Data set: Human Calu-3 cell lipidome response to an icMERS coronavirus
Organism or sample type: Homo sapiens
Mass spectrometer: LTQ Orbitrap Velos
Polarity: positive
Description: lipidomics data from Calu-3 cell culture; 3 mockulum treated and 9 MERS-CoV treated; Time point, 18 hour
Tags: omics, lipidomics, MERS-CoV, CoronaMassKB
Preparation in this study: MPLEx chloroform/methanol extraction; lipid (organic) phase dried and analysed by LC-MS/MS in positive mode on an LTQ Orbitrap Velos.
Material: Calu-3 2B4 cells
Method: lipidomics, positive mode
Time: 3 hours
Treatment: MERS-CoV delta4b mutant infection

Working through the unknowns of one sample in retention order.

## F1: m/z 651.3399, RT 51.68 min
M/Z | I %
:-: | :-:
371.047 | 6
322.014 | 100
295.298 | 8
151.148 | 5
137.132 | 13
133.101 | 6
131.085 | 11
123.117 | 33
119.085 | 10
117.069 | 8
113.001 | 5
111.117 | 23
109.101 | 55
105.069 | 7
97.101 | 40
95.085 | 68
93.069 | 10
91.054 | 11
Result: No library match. Tentative formulas, best first: C40H47N2O6+ (score 0.13, explains 92%). Low-mass fragments fit 151.148 C11H19+, 137.132 C10H17+, 133.101 C10H13+, 131.085 C10H11+, 123.117 C9H15+, 119.085 C9H11+, 117.069 C9H9+, 111.117 C8H15+, 109.101 C8H13+, 105.069 C8H9+, 97.101 C7H13+, 95.085 C7H11+, 93.069 C7H9+, 91.054 C7H7+.

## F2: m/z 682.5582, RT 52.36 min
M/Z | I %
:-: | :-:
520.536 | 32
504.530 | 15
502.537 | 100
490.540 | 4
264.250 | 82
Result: Likely inorganic or metal-containing ion. Confidence 0.80.

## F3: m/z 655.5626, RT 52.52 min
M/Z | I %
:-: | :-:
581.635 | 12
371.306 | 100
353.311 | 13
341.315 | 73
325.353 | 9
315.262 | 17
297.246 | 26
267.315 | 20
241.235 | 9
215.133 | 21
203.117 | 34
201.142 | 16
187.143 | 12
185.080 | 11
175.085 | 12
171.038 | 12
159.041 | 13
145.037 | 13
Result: The ion is C43H75O4+. This scan alone may not settle the call. Much of the strong signal is not assigned to this ion.

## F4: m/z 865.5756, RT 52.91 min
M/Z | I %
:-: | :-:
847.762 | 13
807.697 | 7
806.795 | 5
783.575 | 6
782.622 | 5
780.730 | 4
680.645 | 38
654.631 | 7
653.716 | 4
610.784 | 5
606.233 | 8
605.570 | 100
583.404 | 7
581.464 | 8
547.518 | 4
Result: Best ion formula, uncertain: C45H86O13P+. This ion alone may not settle the call.

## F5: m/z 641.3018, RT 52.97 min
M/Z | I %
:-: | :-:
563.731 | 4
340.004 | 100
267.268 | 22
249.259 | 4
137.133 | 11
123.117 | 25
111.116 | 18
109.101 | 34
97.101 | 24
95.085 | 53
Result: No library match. Formula: undetermined. Low-mass fragments fit 137.133 C10H17+, 123.117 C9H15+, 111.116 C8H15+, 109.101 C8H13+, 97.101 C7H13+, 95.085 C7H11+.

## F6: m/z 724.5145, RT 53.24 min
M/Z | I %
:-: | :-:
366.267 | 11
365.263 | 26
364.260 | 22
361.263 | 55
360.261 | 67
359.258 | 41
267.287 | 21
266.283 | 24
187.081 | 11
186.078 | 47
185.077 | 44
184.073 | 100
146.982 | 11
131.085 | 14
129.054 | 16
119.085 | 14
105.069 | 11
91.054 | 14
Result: Best ion formula, uncertain: C41H73NO7P+. The selected precursor is its M+2 isotope peak.

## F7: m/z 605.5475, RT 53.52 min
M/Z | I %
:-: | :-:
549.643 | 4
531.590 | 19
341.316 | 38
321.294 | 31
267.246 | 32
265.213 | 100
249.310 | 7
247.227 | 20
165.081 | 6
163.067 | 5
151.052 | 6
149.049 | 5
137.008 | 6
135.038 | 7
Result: Best ion formula, uncertain: C39H73O4+.

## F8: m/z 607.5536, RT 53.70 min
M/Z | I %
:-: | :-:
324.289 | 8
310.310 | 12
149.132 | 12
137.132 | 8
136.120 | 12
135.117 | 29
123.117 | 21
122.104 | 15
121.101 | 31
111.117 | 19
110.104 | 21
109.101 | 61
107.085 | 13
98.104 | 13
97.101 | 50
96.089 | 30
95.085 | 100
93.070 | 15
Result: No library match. Tentative formulas, best first: C41H71N2O+ (score 0.16, explains 68%). Low-mass fragments fit 149.132 C11H17+, 137.132 C10H17+, 135.117 C10H15+, 123.117 C9H15+, 121.101 C9H13+, 111.117 C8H15+, 109.101 C8H13+, 107.085 C8H11+, 97.101 C7H13+, 95.085 C7H11+, 93.070 C7H9+.

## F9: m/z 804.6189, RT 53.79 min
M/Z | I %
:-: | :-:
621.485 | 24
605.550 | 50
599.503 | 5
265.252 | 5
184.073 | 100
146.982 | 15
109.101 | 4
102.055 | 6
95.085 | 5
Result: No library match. Formula: undetermined. Low-mass fragments fit 102.055 C4H8NO2+, 95.085 C7H11+.

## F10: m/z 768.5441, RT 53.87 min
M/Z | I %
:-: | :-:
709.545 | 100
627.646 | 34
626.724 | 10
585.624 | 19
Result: Best ion formula, uncertain: C41H80NNaO8P+. This scan alone may not settle the call.

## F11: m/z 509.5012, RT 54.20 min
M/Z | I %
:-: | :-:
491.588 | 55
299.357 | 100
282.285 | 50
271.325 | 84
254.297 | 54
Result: The ion is C32H65N2O2+. This scan alone may not settle the call. Much of the strong signal is not assigned to this ion.

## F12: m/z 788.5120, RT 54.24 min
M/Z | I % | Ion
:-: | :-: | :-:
788.518 | 12 | precursor
745.478 | 28 | C41H71NaO8P+
647.501 | 89 | 
625.519 | 16 | 
186.078 | 21 | 
185.077 | 26 | 
184.073 | 100 | 
164.008 | 34 | C2H8NNaO4P+
120.966 | 10 | 
Result: Best ion formula, uncertain: C43H76NNaO8P+. Class: Glycerophospholipids. Confidence 0.84.

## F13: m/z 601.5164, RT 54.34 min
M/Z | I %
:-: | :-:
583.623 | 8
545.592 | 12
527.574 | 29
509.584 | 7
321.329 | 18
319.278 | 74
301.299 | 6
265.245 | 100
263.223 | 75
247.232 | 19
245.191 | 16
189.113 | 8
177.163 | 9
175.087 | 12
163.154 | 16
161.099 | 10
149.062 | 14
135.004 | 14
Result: Best ion formula, uncertain: C39H69O4+. This scan alone may not settle the call.

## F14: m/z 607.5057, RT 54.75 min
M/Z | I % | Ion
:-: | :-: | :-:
607.498 | 25 | 
495.267 | 8 | 
279.268 | 100 | C19H35O+
149.132 | 9 | C11H17+
135.117 | 27 | C10H15+
131.085 | 9 | C10H11+
123.117 | 16 | C9H15+
121.101 | 35 | C9H13+
119.085 | 8 | C9H11+
111.117 | 12 | C8H15+
109.101 | 36 | C8H13+
107.085 | 20 | C8H11+
105.070 | 9 | C8H9+
97.101 | 28 | C7H13+
97.064 | 19 | C6H9O+
95.085 | 55 | C7H11+
93.069 | 28 | C7H9+
91.054 | 10 | C7H7+
Result: Best ion formula, uncertain: C41H67O3+.

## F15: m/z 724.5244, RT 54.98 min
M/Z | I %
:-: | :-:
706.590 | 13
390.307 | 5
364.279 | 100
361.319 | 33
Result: Best ion formula, uncertain: C41H75NO7P+. This scan alone may not settle the call.

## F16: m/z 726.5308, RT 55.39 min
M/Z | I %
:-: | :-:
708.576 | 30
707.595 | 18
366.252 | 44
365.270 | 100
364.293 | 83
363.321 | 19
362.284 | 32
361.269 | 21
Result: Best ion formula, uncertain: C41H75NO7P+. The selected precursor is its M+2 isotope peak. Confidence 0.81.

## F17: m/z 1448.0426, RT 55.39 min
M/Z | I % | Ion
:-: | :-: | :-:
364.261 | 38 | C18H39NO4P+
361.273 | 100 | C23H37O3+
279.267 | 18 | C19H35O+
269.227 | 7 | 
266.284 | 17 | C18H36N+
203.180 | 16 | C15H23+
145.101 | 6 | C11H13+
135.116 | 8 | C10H15+
133.101 | 7 | C10H13+
129.054 | 7 | C6H9O3+
121.101 | 8 | C9H13+
119.085 | 12 | C9H11+
109.101 | 5 | C8H13+
107.085 | 9 | C8H11+
105.070 | 7 | C8H9+
97.064 | 4 | C6H9O+
95.085 | 7 | C7H11+
93.070 | 5 | C7H9+
Result: Probably PE O-36:5, C41H74NO7P, as [2M+H]+. This ion alone may not settle the call. Confidence 0.88.

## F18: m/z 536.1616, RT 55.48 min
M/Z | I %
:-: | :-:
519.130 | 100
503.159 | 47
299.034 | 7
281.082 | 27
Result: Likely siloxane background ion. This scan alone may not settle the call. Confidence 0.93.

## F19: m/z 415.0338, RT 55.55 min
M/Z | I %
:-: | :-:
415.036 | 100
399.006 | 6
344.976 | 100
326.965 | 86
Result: Likely inorganic or metal-containing ion. Confidence 0.80.

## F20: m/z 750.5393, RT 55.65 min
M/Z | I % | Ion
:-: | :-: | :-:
732.585 | 18 | 
609.571 | 6 | 
390.280 | 47 | C27H36NO+
387.330 | 52 | 
364.277 | 100 | 
361.316 | 11 | 
266.285 | 4 | C18H36N+
Result: Best ion formula, uncertain: C43H77NO7P+. Confidence 0.59.

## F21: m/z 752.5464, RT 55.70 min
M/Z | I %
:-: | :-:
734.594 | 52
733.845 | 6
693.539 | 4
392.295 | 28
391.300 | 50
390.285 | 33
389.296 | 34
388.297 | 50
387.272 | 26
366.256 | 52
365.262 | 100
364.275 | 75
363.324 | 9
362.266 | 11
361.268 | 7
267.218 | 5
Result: Best ion formula, uncertain: C43H77NO7P+. The selected precursor is its M+2 isotope peak. Confidence 0.51.

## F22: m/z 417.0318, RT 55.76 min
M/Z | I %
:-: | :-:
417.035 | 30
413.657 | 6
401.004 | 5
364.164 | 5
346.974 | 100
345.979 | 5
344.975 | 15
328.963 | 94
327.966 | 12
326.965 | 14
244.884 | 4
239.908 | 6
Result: Likely inorganic or metal-containing ion. Confidence 0.80.

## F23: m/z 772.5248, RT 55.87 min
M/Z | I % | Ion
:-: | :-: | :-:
729.482 | 11 | C41H71NaO7P+
631.505 | 14 | C41H68NaO3+
489.238 | 5 | C25H39NaO6P+
463.222 | 4 | 
185.077 | 13 | 
184.073 | 100 | 
164.008 | 15 | C2H8NNaO4P+
120.966 | 12 | 
Result: Best ion formula, uncertain: C43H76NNaO7P+. This scan alone may not settle the call. Confidence 0.64.

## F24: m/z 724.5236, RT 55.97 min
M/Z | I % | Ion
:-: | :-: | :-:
706.543 | 13 | 
364.249 | 100 | C21H34NO4+
361.298 | 32 | C23H39NO2+•
Result: The ion is C41H75NO7P+. Class: Glycerophospholipids. This scan alone may not settle the call. Confidence 0.98.

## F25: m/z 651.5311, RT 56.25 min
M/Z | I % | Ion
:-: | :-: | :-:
367.307 | 11 | 
341.340 | 100 | C22H45O2+
267.238 | 11 | 
225.136 | 9 | 
213.116 | 8 | 
211.090 | 9 | 
201.132 | 10 | 
199.085 | 9 | 
197.081 | 8 | C10H13O4+
185.080 | 10 | 
183.077 | 10 | 
173.082 | 8 | C8H13O4+
171.039 | 11 | 
169.036 | 10 | 
159.050 | 9 | 
157.051 | 9 | 
155.024 | 9 | 
140.992 | 7 | 
Result: Likely formula C43H72O5 ([M+H-H2O]+, ion C43H71O4+). Class: Glycerolipids. This scan alone may not settle the call. Confidence 0.88.
